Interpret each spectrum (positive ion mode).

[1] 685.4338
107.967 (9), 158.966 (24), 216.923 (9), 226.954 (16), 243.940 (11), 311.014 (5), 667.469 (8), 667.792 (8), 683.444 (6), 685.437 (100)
Ion formula probably C42H63NaO4P+. Another ion of the same compound would help confirm this. Eluted at 11.7 min.

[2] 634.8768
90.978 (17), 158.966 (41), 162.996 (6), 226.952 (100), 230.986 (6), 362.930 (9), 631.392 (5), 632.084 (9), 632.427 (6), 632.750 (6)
Reads as inorganic or metal-containing ion. Estimated probability 0.80. Eluted at 12.0 min.

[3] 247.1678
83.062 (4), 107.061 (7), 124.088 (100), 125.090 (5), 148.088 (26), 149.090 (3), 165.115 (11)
Ion formula probably C12H19N6+. Estimated probability 0.74. Eluted at 12.3 min.
Assigned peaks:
  m/z 165.115 C8H13N4+
  m/z 148.088 C8H10N3+
  m/z 124.088 C6H10N3+
  m/z 107.061 C6H7N2+
  m/z 83.062 C4H7N2+

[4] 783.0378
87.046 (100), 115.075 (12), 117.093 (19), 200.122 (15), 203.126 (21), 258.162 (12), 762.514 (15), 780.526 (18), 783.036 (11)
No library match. Formula: undetermined. By mass alone: 117.093 C6H13O2+, 87.046 C4H7O2+. Eluted at 10.2 min.

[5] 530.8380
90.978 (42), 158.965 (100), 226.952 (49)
Reads as inorganic or metal-containing ion. Estimated probability 0.80. Eluted at 12.1 min.

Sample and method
Sample origin: Mus musculus
Instrument: maXis
Preparation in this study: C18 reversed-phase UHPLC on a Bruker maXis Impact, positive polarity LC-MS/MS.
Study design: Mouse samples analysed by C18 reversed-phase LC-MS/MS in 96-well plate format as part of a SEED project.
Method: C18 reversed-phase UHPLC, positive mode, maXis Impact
Data set: SEED - select analysis files
